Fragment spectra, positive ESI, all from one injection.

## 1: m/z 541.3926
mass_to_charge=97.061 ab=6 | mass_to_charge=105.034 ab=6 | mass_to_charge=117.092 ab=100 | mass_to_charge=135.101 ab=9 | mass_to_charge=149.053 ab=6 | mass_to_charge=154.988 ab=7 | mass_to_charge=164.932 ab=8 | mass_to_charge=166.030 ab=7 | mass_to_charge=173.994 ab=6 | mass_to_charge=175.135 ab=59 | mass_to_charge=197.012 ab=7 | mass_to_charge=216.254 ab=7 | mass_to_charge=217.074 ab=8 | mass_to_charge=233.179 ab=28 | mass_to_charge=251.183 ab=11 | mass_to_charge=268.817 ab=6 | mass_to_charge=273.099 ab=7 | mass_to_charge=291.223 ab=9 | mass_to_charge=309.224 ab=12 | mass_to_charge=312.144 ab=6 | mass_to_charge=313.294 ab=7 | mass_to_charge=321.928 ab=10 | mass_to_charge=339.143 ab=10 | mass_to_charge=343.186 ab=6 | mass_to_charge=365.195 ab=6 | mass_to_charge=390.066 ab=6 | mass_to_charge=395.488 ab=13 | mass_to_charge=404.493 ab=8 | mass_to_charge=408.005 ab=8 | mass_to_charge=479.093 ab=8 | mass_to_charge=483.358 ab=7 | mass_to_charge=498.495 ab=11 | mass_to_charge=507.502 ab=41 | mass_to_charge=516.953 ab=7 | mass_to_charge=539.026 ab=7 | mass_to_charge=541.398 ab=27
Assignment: [M+H]+ of C27H56O10, probably PPG (9), CC(O)COC(C)COC(C)COC(C)COC(C)COC(C)COC(C)COC(C)COC(C)CO. tR 275 s.

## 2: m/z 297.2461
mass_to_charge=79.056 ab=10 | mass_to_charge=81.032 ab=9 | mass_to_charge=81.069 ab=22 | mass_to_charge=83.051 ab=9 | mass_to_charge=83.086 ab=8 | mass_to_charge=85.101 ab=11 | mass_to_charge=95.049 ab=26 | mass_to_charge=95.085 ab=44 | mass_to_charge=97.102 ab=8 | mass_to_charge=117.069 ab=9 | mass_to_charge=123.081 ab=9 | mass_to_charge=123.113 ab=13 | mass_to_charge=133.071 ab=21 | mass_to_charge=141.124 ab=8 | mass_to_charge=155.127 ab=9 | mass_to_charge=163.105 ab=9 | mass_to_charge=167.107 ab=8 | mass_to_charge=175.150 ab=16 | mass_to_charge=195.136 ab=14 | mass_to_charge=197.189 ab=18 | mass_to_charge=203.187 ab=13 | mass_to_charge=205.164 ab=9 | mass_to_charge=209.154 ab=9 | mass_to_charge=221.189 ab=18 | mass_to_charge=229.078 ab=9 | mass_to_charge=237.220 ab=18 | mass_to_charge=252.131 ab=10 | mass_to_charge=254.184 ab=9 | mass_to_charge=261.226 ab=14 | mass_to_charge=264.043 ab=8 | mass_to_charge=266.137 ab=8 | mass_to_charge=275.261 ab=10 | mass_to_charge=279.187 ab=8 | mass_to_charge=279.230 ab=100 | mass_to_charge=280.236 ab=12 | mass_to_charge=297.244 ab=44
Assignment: Neutral losses: 2 H2O to 261.226. Low-mass fragments fit 97.102 C7H13+, 95.085 C7H11+, 95.049 C6H7O+, 85.101 C6H13+, 81.069 C6H9+. Formula: undetermined. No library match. tR 298 s.

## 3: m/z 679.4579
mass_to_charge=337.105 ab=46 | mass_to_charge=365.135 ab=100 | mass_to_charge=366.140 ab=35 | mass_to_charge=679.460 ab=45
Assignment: Best ion formula, uncertain: C33H68NaO12+. Another ion of the same compound would help confirm this. tR 310 s.

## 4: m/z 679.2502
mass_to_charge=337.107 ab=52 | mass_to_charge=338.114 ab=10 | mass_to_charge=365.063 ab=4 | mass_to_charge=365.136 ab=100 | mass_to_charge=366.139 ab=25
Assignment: Tentative formulas, best first: C35H39N2O12+ (78% of fragment height). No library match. tR 266 s.

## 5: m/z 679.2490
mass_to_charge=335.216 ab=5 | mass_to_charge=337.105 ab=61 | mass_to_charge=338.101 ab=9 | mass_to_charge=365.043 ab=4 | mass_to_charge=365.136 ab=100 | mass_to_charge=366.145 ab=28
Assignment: Best ion formula, uncertain: C35H35N8O5S+. A better scan would help confirm this. Confidence 0.54. tR 300 s.
Ranked candidates for C35H34N8O5S [M+H]+: [C-]#[N+]C(=Cc1cc2c(s1)-c1ccc(N(C)CCOC(=O)NCc3ccc(COc4nc(N)nc5nc[nH]c45)cc3)cc1C2(C)C)C(=O)OC: 11%; COC(=O)C(C#N)=Cc1cc2c(s1)-c1ccc(N(C)CCOC(=O)NCc3ccc(COc4nc(N)nc5nc[nH]c45)cc3)cc1C2(C)C: 6%; other: 83%

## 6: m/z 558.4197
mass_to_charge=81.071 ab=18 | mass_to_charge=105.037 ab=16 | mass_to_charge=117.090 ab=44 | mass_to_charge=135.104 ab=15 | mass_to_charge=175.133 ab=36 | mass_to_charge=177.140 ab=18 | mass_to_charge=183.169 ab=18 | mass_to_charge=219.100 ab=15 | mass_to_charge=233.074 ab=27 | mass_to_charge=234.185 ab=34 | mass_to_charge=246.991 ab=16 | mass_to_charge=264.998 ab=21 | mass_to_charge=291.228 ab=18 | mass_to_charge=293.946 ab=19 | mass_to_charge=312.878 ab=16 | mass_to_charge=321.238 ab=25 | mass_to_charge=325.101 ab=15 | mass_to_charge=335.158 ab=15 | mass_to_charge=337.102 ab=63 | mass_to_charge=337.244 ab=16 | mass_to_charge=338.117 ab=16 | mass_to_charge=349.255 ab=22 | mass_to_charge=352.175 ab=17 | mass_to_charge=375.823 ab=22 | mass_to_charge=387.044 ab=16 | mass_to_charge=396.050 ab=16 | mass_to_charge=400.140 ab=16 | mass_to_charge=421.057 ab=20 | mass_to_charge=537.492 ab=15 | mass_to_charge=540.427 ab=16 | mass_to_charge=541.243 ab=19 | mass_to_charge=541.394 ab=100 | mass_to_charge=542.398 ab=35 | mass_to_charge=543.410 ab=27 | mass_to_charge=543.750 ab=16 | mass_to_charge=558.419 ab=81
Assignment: Neutral losses: NH3 to 541.394. Composition C27H60NO10+; not identified further. A better scan would help confirm this. Some main peaks are unassigned, so the spectrum may be mixed. tR 274 s.

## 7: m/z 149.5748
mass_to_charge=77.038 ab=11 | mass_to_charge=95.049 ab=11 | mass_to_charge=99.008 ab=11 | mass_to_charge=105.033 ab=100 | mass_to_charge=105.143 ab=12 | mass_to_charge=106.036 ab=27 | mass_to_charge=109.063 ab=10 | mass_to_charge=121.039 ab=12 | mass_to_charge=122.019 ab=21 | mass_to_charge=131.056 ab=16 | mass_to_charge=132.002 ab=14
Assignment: Formula: undetermined. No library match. tR 272 s.

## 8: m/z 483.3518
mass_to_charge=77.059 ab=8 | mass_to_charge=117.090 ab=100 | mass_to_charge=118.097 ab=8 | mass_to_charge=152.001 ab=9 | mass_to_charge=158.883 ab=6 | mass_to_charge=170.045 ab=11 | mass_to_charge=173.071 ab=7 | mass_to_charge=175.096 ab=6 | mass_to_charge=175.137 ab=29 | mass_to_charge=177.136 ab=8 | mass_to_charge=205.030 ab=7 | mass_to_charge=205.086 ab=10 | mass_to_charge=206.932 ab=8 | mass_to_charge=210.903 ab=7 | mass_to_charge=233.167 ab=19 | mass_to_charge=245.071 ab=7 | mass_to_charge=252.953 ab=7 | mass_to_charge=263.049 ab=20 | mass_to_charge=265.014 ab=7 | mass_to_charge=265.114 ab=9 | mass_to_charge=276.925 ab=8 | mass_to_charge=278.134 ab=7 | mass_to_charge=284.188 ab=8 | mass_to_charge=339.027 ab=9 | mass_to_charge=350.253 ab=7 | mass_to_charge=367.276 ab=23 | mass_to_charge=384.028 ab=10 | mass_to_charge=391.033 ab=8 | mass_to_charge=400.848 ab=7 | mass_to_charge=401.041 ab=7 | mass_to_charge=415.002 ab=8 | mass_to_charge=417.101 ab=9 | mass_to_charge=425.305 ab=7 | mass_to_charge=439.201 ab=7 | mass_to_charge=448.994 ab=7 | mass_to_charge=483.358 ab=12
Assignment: Fragment formulas: 205.086 C12H13O3+, 175.096 C8H15O4+, 117.090 C6H13O2+, 77.059 C3H9O2+. Tentatively PPG (8), CC(O)COC(C)COC(C)COC(C)COC(C)COC(C)COC(C)COC(C)CO (C24H50O9, [M+H]+). tR 256 s.

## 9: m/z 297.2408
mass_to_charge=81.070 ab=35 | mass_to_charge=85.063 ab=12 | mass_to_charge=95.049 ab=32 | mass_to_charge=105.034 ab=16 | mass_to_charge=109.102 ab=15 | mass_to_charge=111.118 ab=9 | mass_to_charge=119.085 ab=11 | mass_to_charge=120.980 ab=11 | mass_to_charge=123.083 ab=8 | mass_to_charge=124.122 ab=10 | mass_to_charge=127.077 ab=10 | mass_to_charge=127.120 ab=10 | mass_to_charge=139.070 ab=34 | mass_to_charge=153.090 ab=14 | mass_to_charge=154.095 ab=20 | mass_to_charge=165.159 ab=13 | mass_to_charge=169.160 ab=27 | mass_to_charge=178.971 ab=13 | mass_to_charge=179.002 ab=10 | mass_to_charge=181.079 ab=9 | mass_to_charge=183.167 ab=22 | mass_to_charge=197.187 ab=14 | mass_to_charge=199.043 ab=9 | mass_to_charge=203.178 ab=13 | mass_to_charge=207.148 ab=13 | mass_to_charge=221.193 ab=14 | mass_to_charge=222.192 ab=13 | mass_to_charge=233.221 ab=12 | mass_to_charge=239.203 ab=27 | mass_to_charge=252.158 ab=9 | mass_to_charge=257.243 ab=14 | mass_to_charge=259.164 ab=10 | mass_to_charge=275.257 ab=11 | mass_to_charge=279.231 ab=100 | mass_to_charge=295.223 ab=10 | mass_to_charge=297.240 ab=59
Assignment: Composition C18H33O3+; not identified further. A better scan would help confirm this. tR 306 s.

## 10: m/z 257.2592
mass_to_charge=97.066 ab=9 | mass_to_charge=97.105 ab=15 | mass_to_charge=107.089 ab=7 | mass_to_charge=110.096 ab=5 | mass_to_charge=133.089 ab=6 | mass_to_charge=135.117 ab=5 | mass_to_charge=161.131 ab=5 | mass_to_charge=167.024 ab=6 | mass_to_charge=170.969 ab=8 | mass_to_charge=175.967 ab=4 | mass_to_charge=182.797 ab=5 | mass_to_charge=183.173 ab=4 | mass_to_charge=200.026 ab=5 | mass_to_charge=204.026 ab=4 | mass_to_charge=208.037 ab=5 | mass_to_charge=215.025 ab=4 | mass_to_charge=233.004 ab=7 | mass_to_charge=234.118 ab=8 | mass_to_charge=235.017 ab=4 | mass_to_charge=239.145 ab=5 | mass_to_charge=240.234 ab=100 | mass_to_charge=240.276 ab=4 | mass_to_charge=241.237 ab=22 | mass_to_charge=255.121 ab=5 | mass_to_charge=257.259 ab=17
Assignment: Assigned ions: 135.117 C10H15+, 110.096 C7H12N+. Best ion formula, uncertain: C15H33N2O+. tR 264 s.

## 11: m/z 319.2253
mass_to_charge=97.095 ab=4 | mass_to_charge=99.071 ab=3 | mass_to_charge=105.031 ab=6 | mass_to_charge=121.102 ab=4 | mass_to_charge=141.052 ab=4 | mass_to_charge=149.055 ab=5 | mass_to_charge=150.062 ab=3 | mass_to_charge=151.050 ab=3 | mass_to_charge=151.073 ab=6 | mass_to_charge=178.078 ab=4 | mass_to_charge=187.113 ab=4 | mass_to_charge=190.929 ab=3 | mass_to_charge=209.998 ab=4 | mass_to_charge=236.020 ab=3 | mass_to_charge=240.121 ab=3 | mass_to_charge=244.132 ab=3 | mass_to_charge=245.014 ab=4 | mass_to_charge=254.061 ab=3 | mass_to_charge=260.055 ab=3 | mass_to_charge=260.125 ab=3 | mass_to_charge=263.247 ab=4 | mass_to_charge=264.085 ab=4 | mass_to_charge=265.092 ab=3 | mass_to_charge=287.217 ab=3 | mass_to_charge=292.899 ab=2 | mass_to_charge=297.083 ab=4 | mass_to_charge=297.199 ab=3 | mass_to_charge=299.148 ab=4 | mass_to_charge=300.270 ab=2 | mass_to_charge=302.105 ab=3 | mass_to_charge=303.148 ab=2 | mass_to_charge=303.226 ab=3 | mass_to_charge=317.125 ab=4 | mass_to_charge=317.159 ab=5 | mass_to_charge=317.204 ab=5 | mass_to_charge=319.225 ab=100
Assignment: Best ion formula, uncertain: C20H31O3+. A better scan would help confirm this. tR 301 s.

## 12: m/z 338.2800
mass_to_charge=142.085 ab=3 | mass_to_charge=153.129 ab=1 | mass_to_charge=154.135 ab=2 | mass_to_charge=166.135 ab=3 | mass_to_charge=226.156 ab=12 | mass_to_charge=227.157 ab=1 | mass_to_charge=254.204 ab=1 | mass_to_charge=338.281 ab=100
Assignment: Best ion formula, uncertain: C19H36N3O2+. Confidence 0.58. tR 257 s.

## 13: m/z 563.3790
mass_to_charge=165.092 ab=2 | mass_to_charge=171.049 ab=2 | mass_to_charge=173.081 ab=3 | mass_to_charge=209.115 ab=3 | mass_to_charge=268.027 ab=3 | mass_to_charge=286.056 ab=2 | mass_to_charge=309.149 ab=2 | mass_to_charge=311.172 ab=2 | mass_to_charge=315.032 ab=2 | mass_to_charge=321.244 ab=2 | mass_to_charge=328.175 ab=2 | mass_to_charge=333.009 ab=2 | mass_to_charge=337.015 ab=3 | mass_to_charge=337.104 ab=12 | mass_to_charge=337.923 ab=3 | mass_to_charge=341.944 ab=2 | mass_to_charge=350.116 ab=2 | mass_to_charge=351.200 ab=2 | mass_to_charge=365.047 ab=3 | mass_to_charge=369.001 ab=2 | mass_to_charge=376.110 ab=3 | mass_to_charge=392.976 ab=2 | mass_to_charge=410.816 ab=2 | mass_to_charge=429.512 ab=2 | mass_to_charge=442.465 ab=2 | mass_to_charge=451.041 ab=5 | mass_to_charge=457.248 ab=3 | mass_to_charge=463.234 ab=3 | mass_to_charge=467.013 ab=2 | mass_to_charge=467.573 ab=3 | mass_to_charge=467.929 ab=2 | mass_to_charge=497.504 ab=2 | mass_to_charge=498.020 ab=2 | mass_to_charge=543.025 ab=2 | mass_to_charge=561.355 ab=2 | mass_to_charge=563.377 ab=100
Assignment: Best ion formula, uncertain: C27H56NaO10+. Another ion of the same compound would help confirm this. tR 273 s.

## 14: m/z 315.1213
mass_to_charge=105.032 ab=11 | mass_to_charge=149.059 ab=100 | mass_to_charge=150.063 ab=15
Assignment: [M+H]+ of C18H18O5, probably Diethylene glycol dibenzoate, O=C(OCCOCCOC(=O)c1ccccc1)c1ccccc1. A better scan would help confirm this. Confidence 0.82. tR 299 s.
Ranked candidates for C18H18O5 [M+H]+: Diethylene glycol dibenzoate, O=C(OCCOCCOC(=O)c1ccccc1)c1ccccc1: 82%; other: 18%

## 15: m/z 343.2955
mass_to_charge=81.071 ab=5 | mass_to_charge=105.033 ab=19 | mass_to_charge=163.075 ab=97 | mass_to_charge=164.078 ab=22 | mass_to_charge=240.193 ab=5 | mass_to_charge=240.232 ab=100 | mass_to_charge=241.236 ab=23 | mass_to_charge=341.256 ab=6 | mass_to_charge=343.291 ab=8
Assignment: Best ion formula, uncertain: C19H39N2O3+. A better scan would help confirm this. Confidence 0.87. tR 269 s.

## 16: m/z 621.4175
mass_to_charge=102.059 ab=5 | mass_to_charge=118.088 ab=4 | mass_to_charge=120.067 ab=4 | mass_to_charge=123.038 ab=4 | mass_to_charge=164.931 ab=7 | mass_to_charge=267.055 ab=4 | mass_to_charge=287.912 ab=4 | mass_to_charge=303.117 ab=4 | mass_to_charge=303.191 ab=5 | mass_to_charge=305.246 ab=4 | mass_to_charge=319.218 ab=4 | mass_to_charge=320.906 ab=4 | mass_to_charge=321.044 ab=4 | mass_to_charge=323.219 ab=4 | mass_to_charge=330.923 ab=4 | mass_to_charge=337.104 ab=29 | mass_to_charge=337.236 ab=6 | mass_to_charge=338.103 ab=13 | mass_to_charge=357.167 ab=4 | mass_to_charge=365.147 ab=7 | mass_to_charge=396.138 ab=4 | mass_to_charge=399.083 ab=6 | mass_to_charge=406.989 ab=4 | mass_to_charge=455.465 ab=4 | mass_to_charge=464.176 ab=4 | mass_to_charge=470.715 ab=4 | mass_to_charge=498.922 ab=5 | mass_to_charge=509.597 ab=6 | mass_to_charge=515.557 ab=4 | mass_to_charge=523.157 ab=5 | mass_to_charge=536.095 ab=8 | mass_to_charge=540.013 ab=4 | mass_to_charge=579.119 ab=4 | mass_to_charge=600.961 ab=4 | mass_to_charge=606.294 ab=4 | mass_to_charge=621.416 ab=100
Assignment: Composition C30H62NaO11+; not identified further. Another ion of the same compound would help confirm this. tR 291 s.

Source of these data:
Mass spectrometer: maXis
Run type: blank
Dataset: Danone fermentation study
Tags: fecal, fermentation, fermented foods
